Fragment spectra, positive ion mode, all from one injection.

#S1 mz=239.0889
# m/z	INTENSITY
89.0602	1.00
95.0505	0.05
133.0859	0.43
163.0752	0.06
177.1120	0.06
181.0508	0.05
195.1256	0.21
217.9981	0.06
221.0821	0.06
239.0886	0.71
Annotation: C10H16NaO5+; most likely C10H16O5 as [M+Na]+. No structure assigned. A better scan would help confirm this. Elutes at 0.8 min.
Assigned peaks: 239.0886 C10H16NaO5+ precursor | 163.0752 C10H11O2+ loss of H5NaO3 | 133.0859 C6H13O3+ | 89.0602 C4H9O2+

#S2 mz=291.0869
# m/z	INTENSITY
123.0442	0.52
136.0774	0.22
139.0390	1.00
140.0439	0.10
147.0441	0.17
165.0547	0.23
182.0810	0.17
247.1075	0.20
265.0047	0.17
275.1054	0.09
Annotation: [M+H]+ of C15H14O6; best candidate, uncertain: epicatechin, Oc1cc(O)c2c(c1)OC(c1ccc(O)c(O)c1)C(O)C2. Elutes at 0.8 min.
Possible structures for C15H14O6 [M+H]+ (probability): epicatechin, Oc1cc(O)c2c(c1)OC(c1ccc(O)c(O)c1)C(O)C2, p=59% | Oc1cc(O)c(CC2OC2c2ccc(O)c(O)c2)c(O)c1, p=3% | 2-(2,3-dihydroxyphenyl)-3,4-dihydro-2H-chromene-3,5,7-triol, Oc1cc(O)c2c(c1)OC(c1cccc(O)c1O)C(O)C2, p=3% | not listed, p=35%
Assigned peaks: 165.0547 C9H9O3+ | 147.0441 C9H7O2+ | 139.0390 C7H7O3+ | 123.0442 C7H7O2+

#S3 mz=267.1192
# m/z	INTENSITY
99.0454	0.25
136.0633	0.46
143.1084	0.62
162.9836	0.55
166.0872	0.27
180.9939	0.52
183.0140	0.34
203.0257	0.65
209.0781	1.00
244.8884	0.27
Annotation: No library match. No formula scored well. Elutes at 0.8 min.

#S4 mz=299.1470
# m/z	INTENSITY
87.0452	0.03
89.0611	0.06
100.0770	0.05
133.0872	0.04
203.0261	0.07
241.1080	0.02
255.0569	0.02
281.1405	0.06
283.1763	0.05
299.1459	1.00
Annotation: Ion formula probably C13H24NaO6+. A better scan would help confirm this. Elutes at 0.8 min.

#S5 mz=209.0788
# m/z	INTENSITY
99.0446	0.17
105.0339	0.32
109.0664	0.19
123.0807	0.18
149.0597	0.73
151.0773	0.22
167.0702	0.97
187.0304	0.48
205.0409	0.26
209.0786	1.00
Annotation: Ion formula probably C9H14NaO4+. A better scan would help confirm this. Elutes at 0.8 min.

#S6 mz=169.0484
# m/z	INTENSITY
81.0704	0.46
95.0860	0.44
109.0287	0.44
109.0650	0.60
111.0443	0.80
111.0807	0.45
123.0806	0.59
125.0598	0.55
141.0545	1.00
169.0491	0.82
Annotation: C8H9O4+; most likely C8H8O4 as [M+H]+. No structure assigned. Elutes at 0.8 min.
Possible structures for C8H8O4 [M+H]+ (probability): 2,6-Dimethoxyquinone, COC1=CC(=O)C=C(OC)C1=O, p=18% | 2,5-Dimethoxy-1,4-benzoquinone, COC1=CC(=O)C(OC)=CC1=O, p=14% | 4,5-dimethoxycyclohexa-3,5-diene-1,2-dione, COC1=CC(=O)C(=O)C=C1OC, p=5% | 3,5-dimethoxycyclohexa-3,5-diene-1,2-dione, COC1=CC(=O)C(=O)C(OC)=C1, p=4% | not listed, p=59%
Assigned peaks: 169.0491 C8H9O4+ precursor | 141.0545 C7H9O3+ loss of CO | 125.0598 C7H9O2+ loss of CO2 | 111.0443 C6H7O2+ loss of C2H2O2 | 109.0287 C6H5O2+ loss of C2H4O2 | 81.0704 C6H9+ loss of C2O4

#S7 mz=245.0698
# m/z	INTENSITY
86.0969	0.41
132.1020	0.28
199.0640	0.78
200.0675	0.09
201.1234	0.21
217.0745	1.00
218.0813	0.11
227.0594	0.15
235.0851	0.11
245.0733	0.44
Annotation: Likely metal adduct ion. A better scan would help confirm this. Elutes at 0.8 min.

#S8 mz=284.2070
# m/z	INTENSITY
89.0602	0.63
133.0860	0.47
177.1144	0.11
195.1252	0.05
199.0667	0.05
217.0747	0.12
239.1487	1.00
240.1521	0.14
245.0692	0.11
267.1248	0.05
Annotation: C12H30NO6+; most likely C12H26O6 as [M+NH4]+. No structure assigned. A better scan would help confirm this. Elutes at 0.9 min.
Assigned peaks: 239.1487 C10H23O6+ loss of C2H7N | 133.0860 C6H13O3+ | 89.0602 C4H9O2+

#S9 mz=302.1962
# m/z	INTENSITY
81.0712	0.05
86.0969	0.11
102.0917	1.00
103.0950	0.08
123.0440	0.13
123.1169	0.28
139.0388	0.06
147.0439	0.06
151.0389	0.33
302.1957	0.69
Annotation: [M+H]+ of C15H27NO5, probably CC1(C)CC(OC(=O)CCC(=O)O)CC(C)(C)N1CCO. Elutes at 0.9 min.
Possible structures for C15H27NO5 [M+H]+ (probability): CC1(C)CC(OC(=O)CCC(=O)O)CC(C)(C)N1CCO, p=71% | not listed, p=29%
Assigned peaks: 302.1957 C15H28NO5+ precursor | 151.0389 C8H7O3+ | 147.0439 C9H7O2+ | 139.0388 C7H7O3+ | 123.1169 C9H15+ | 123.0440 C7H7O2+ | 102.0917 C5H12NO+ | 86.0969 C5H12N+

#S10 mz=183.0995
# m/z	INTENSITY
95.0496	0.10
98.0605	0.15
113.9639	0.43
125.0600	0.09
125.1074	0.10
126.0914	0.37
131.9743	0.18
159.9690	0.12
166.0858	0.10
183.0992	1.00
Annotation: Composition C6H11N6O+; not identified further. Elutes at 0.8 min.

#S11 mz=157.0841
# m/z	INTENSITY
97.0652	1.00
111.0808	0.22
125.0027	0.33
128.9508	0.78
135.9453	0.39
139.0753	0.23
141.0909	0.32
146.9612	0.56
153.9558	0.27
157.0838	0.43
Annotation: Ion formula probably C6H14NaO3+. The call may need more than this one scan. Some main peaks are unassigned, so the spectrum may be mixed. Elutes at 0.8 min.

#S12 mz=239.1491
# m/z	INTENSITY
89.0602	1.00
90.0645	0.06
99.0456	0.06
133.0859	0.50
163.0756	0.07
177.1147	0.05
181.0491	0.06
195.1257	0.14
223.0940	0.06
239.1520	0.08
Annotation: Tentatively pentaethylene glycol, OCCOCCOCCOCCOCCO or a related isomer (C10H22O6, [M+H]+). Likely class: Organooxygen compounds. Elutes at 0.8 min.
Possible structures for C10H22O6 [M+H]+ (probability): pentaethylene glycol, OCCOCCOCCOCCOCCO, p=43% | not listed, p=57%
Assigned peaks: 133.0859 C6H13O3+ | 89.0602 C4H9O2+

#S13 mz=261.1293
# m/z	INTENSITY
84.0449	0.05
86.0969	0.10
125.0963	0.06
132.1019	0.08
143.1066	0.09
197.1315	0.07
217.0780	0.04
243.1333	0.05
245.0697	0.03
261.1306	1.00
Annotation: Likely inorganic or metal-containing ion. A better scan would help confirm this. Elutes at 0.8 min.

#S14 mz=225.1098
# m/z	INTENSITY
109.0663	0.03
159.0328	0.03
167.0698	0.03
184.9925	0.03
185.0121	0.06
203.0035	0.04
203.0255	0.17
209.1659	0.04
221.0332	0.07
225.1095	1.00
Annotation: C10H18NaO4+; most likely C10H18O4 as [M+Na]+. No structure assigned. Elutes at 0.8 min.

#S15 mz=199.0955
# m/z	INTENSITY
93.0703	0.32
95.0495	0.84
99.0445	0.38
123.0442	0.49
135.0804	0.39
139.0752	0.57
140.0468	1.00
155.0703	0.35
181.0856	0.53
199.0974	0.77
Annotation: Ion formula probably C10H15O4+. A better scan would help confirm this. Elutes at 0.8 min.
Assigned peaks: 199.0974 C10H15O4+ precursor | 181.0856 C10H13O3+ loss of H2O | 155.0703 C8H11O3+ loss of C2H4O | 140.0468 C7H8O3+• | 139.0752 C8H11O2+ loss of C2H4O2 | 135.0804 C9H11O+ loss of CH2O2 + H2O | 123.0442 C7H7O2+ loss of C3H8O2 | 99.0445 C5H7O2+ | 95.0495 C6H7O+ | 93.0703 C7H9+

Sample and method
Listed for the study as a whole: Homo sapiens, environmental samples
MS platform: Orbitrap (Q-Exactive)
Preparation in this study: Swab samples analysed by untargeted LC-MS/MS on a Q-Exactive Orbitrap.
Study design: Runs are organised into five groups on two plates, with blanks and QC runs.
Sample: material: swab
